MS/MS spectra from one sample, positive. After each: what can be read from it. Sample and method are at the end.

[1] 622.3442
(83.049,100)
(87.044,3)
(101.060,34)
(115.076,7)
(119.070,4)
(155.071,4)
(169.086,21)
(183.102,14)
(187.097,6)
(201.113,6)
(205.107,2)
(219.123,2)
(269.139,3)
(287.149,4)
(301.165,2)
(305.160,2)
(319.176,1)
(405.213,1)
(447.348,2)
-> Fragments with one fitting formula: 169.086 C9H13O3+, 115.076 C6H11O2+, 101.060 C5H9O2+, 83.049 C5H7O+. Observed at 613 s.

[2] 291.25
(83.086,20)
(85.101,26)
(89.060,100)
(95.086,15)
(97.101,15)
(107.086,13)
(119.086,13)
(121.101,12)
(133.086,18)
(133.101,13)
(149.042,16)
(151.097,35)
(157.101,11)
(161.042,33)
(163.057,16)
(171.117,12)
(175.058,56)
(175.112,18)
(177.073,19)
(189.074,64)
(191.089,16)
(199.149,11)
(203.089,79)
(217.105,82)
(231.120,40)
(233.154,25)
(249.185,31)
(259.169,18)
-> Fragments with one fitting formula: 89.060 C4H9O2+, 85.101 C6H13+, 83.086 C6H11+. Observed at 622 s.

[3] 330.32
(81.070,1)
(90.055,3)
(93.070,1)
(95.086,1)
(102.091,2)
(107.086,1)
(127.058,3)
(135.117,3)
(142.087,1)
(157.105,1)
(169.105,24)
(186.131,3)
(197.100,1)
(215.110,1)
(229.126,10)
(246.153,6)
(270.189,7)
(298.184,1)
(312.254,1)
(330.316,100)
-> Fragments with one fitting formula: 102.091 C5H12NO+, 90.055 C3H8NO2+. Observed at 629 s.

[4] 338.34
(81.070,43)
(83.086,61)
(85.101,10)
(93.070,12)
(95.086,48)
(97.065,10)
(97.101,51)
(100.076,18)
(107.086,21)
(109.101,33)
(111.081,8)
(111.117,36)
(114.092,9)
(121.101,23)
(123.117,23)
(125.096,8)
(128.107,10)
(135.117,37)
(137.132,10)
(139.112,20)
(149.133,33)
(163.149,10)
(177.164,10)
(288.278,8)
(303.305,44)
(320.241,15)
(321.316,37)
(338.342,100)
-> Fragments with one fitting formula: 137.132 C10H17+, 135.117 C10H15+, 128.107 C7H14NO+, 125.096 C8H13O+, 123.117 C9H15+, 121.101 C9H13+, 114.092 C6H12NO+, 111.117 C8H15+, 111.081 C7H11O+, 109.101 C8H13+, 107.086 C8H11+, 100.076 C5H10NO+, 97.101 C7H13+, 97.065 C6H9O+, 95.086 C7H11+, 93.070 C7H9+, 85.101 C6H13+, 83.086 C6H11+, 81.070 C6H9+. Observed at 688 s.

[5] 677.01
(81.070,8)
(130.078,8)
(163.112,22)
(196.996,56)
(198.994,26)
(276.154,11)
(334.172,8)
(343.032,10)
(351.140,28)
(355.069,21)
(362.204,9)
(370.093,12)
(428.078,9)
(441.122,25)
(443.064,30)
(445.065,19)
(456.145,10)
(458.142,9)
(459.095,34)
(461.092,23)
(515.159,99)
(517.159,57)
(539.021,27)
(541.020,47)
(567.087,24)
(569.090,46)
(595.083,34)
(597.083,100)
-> Fragments with one fitting formula: 163.112 C11H15O+, 81.070 C6H9+. Observed at 703 s.

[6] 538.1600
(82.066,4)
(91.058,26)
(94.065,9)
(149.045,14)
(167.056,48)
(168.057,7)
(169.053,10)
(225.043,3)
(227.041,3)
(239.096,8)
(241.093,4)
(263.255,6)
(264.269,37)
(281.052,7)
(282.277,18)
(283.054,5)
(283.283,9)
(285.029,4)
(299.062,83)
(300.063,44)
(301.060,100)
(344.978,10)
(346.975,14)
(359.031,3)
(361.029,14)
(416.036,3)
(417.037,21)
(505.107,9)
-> Fragments with one fitting formula: 149.045 C5H9O5+, 94.065 C6H8N+. Observed at 724 s.

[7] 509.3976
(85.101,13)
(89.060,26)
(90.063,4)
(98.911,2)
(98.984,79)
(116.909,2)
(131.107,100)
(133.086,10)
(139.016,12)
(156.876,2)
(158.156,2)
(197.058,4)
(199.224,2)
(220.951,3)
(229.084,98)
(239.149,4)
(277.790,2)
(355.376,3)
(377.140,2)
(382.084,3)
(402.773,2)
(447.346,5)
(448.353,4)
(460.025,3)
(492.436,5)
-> Fragments with one fitting formula: 133.086 C6H13O3+, 131.107 C7H15O2+, 89.060 C4H9O2+, 85.101 C6H13+. Observed at 756 s.

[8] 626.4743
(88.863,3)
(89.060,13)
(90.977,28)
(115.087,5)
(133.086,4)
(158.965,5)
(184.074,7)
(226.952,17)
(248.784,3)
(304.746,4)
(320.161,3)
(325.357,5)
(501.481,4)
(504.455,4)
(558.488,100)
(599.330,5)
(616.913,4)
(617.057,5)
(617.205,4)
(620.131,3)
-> Fragments with one fitting formula: 115.087 C5H11N2O+, 89.060 C4H9O2+. Observed at 785 s.

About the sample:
Source given for the study: environmental samples
MS platform: Q Exactive
Preparation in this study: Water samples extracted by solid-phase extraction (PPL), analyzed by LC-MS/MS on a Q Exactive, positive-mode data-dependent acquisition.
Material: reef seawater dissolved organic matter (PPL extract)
Setting: coral reef, Moorea
Extract: solid-phase extraction (PPL)
Study: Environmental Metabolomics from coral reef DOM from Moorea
